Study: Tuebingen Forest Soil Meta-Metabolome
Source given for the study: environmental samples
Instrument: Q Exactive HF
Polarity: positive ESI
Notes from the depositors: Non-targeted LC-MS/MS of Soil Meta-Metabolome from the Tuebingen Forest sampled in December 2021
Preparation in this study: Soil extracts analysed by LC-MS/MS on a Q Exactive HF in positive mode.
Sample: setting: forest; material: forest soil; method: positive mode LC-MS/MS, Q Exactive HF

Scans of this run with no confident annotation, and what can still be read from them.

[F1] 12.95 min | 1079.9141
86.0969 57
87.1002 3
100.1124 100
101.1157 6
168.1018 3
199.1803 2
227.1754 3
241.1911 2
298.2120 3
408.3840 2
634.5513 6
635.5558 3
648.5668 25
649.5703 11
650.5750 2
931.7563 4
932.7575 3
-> Fragments with one fitting formula: 100.1124 C6H14N+, 86.0969 C5H12N+. Commonly read as 86.0969 (leucine or isoleucine immonium), though other structures fit.

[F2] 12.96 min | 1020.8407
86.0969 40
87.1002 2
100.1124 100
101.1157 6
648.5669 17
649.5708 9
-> Fragments with one fitting formula: 100.1124 C6H14N+, 86.0969 C5H12N+. Commonly read as 86.0969 (leucine or isoleucine immonium), though other structures fit.

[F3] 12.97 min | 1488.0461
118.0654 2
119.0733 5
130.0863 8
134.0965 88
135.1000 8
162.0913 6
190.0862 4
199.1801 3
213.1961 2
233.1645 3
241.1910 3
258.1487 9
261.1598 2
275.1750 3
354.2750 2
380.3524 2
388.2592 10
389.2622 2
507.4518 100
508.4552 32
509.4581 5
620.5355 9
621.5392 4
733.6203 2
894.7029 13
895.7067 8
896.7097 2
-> Fragments with one fitting formula: 134.0965 C9H12N+, 130.0863 C6H12NO2+.

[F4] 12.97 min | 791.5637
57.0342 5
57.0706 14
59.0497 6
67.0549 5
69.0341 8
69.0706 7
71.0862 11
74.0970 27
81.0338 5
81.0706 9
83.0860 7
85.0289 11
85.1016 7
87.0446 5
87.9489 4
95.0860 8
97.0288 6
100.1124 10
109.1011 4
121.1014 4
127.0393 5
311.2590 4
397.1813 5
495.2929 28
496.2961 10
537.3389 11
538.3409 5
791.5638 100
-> Fragments with one fitting formula: 100.1124 C6H14N+, 95.0860 C7H11+, 85.0289 C4H5O2+.

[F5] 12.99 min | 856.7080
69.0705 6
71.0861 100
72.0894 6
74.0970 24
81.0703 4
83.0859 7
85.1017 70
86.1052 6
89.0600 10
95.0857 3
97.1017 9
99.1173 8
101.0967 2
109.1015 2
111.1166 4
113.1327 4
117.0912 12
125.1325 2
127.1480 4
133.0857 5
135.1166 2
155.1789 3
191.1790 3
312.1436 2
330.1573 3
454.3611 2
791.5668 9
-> Fragments with one fitting formula: 117.0912 C6H13O2+, 85.1017 C6H13+, 74.0970 C4H12N+.

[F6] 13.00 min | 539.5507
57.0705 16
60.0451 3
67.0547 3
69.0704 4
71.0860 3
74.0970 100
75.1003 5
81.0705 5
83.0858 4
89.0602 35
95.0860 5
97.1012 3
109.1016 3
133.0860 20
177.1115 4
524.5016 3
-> Ion formula probably C34H71N2O2+. Confidence 0.58.

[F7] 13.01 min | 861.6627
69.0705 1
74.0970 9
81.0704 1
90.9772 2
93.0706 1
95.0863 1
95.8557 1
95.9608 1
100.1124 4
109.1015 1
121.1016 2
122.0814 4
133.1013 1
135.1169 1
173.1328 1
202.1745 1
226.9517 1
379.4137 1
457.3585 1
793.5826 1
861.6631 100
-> Fragments with one fitting formula: 122.0814 C4H12NO3+, 100.1124 C6H14N+, 74.0970 C4H12N+.

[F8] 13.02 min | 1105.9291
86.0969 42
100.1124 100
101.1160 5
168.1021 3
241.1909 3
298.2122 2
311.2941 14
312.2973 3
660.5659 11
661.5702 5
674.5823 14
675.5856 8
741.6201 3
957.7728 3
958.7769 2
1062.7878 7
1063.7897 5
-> Fragments with one fitting formula: 100.1124 C6H14N+, 86.0969 C5H12N+. Commonly read as 86.0969 (leucine or isoleucine immonium), though other structures fit.

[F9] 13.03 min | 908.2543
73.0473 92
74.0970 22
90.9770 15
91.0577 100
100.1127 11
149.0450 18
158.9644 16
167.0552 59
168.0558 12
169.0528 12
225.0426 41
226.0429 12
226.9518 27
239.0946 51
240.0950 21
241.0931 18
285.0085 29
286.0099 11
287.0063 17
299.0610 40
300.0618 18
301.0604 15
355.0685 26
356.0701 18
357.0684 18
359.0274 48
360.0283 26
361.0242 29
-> Fragments with one fitting formula: 149.0450 C5H9O5+, 100.1127 C6H14N+.

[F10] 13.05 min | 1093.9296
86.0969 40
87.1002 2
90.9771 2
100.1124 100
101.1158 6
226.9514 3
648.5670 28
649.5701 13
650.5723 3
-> Fragments with one fitting formula: 100.1124 C6H14N+, 86.0969 C5H12N+. Commonly read as 86.0969 (leucine or isoleucine immonium), though other structures fit.

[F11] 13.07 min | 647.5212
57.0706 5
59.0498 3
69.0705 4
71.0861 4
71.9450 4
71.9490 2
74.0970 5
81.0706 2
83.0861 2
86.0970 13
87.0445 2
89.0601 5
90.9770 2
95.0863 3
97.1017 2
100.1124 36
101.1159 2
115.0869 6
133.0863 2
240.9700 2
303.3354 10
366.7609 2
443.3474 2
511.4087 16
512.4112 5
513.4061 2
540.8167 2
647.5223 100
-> Fragments with one fitting formula: 115.0869 C5H11N2O+, 100.1124 C6H14N+, 86.0970 C5H12N+. Commonly read as 86.0970 (leucine or isoleucine immonium), though other structures fit.

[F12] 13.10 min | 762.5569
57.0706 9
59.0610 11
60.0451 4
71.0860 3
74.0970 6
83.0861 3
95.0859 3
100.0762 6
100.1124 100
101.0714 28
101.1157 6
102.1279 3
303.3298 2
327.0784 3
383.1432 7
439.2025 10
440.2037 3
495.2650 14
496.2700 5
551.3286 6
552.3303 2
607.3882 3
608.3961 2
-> Ion formula probably C37H80NO14+. This spectrum alone may not be enough to confirm it. Confidence 0.66.

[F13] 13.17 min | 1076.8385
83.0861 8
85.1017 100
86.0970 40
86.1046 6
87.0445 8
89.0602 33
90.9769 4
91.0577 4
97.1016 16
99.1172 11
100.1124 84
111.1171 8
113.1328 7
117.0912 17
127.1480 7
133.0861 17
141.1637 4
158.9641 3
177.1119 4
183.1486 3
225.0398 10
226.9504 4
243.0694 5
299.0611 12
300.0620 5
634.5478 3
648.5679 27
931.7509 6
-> Fragments with one fitting formula: 100.1124 C6H14N+, 86.0970 C5H12N+, 85.1017 C6H13+. Commonly read as 86.0970 (leucine or isoleucine immonium), though other structures fit.

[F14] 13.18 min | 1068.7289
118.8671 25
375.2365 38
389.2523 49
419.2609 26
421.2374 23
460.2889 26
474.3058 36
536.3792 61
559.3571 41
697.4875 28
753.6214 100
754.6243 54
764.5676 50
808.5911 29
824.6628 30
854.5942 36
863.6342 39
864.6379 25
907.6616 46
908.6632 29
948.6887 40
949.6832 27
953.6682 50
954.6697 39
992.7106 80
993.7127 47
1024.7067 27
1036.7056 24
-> Precursor loses CH4O to 1036.7056.

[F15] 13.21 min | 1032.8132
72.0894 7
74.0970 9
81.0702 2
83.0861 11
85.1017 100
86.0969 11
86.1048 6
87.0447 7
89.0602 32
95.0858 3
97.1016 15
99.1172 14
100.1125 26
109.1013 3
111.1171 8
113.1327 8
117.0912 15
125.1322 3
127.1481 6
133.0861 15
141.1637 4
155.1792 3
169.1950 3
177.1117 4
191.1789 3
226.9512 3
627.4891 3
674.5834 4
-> Fragments with one fitting formula: 100.1125 C6H14N+, 89.0602 C4H9O2+, 85.1017 C6H13+. Commonly read as 89.0602 (polyethylene glycol unit), though other structures fit.

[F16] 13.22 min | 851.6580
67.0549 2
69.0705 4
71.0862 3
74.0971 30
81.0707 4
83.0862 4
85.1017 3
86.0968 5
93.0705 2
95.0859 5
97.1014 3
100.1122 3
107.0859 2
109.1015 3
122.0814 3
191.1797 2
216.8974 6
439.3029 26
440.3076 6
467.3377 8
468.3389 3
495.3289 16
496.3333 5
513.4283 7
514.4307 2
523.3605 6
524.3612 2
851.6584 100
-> Fragments with one fitting formula: 97.1014 C7H13+, 95.0859 C7H11+, 86.0968 C5H12N+. Commonly read as 86.0968 (leucine or isoleucine immonium), though other structures fit.

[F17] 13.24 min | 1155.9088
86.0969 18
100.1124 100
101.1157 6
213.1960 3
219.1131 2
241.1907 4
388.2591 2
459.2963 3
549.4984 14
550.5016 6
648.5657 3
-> Fragments with one fitting formula: 100.1124 C6H14N+, 86.0969 C5H12N+. Commonly read as 86.0969 (leucine or isoleucine immonium), though other structures fit.

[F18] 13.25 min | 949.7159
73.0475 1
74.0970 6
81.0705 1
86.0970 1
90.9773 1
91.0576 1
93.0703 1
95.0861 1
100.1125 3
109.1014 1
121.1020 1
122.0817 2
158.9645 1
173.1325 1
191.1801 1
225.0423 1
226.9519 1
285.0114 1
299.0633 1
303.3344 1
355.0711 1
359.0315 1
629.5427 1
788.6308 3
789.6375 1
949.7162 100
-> Fragments with one fitting formula: 122.0817 C4H12NO3+, 100.1125 C6H14N+, 74.0970 C4H12N+.

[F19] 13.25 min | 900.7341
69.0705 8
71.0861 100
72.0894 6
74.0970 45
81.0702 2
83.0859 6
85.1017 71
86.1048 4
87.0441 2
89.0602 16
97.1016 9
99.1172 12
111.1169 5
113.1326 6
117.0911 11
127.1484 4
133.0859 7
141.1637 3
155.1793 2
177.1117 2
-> Fragments with one fitting formula: 89.0602 C4H9O2+, 85.1017 C6H13+, 74.0970 C4H12N+. Commonly read as 89.0602 (polyethylene glycol unit), though other structures fit.
